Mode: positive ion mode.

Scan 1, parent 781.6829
[101.856 1]
[118.152 1]
[149.060 1] (C9H9O2+)
[167.802 1]
[369.352 1] (C27H45+)
[391.882 1]
[413.339 10] (C26H46NaO2+)
[630.135 1]
[781.683 100] (precursor)
ID: A weak lead: CE 26:3, C53H90O2, [M+Na]+. This ion alone may not settle the call. Confidence 0.58. Eluted at 13.5 min. CE 21.

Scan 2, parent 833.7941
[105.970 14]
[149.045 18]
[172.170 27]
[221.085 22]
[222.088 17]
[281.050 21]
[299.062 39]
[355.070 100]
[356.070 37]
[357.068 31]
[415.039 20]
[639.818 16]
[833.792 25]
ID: No confident formula. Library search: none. Eluted at 13.5 min. CE 21.

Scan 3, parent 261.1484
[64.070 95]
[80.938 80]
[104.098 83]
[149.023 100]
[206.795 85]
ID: Best ion formula, uncertain: C16H21O3+. Eluted at 13.5 min. CE 21.

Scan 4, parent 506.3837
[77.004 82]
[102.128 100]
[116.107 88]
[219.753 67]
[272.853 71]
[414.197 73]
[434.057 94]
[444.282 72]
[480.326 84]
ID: C30H52NO5+; most likely C30H51NO5 as [M+H]+. No structure assigned. Much of the strong signal is not assigned to this ion. Eluted at 13.5 min. CE 21.

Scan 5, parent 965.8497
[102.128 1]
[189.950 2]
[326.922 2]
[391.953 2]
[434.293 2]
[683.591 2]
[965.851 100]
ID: Ion formula C61H114NaO6+; adduct and structure open. This ion alone may not settle the call. Eluted at 13.5 min. CE 21.

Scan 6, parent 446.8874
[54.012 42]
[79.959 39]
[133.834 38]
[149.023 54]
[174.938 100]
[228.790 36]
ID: Likely inorganic or metal-containing ion. Confidence 0.65. Eluted at 13.5 min. CE 21.

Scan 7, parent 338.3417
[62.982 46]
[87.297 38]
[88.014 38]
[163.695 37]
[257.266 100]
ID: Ion formula C22H44NO+; adduct and structure open. This scan alone may not settle the call. Much of the strong signal is not assigned to this ion. Eluted at 13.5 min. CE 21.

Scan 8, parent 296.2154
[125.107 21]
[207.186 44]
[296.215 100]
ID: Tentative formulas, best first: C16H30N3S+ 0.87. If C16H30N3S+: fragment formulas: 207.186 C13H23N2+, 125.107 C7H13N2+. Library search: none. Eluted at 13.5 min. CE 21.

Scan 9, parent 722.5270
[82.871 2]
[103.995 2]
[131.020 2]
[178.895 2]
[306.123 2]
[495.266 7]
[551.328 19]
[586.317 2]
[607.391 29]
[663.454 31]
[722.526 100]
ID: Neutral losses: C3H9N to 663.454. No confident formula. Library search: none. Eluted at 13.5 min. CE 21.

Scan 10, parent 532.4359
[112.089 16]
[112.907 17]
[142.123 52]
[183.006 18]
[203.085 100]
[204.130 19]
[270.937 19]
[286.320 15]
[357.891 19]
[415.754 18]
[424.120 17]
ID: Tentative formulas, best first: C33H58NO4+ 0.42. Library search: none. Eluted at 13.6 min. CE 21.

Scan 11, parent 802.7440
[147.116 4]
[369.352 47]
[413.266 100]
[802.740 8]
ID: Best ion formula, uncertain: C55H96NO2+. Much of the strong signal is not assigned to this ion. Eluted at 13.6 min. CE 21.

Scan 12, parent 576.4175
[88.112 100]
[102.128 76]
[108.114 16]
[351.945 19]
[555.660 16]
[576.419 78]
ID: No confident formula. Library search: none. Eluted at 13.6 min. CE 21.

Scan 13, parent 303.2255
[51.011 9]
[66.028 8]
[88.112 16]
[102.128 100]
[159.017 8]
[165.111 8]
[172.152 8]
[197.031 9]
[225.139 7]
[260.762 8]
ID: No confident formula. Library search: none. Eluted at 13.6 min. CE 21.

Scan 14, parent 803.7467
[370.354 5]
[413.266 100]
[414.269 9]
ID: Best ion formula, uncertain: C55H96NO2+. What was isolated is the M+1 isotope of that ion. The spectrum may be mixed. Eluted at 13.6 min. CE 21.

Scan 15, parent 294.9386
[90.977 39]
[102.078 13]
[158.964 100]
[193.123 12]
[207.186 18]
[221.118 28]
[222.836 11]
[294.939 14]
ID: Reads as salt cluster ion (C4O4F6Na3+). Confidence 0.95. Eluted at 13.6 min. CE 21.

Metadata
Sample origin: Homo sapiens; human cytomegalovirus
Instrument: Thermo Orbitrap Exploris 240
Study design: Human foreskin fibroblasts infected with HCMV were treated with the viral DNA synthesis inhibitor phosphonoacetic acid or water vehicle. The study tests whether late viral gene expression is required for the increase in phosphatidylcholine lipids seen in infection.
Sample: strain: primary human foreskin fibroblasts (HFF); dose: 100 ug/mL; time: 72 hours post infection; method: positive mode, reversed phase C18; material: cultured primary fibroblast cells; treatment: HCMV infection with phosphonoacetic acid
Data set: Measuring PC lipids in HCMV infected fibroblasts treated with phosphonoacetic acid (PAA).
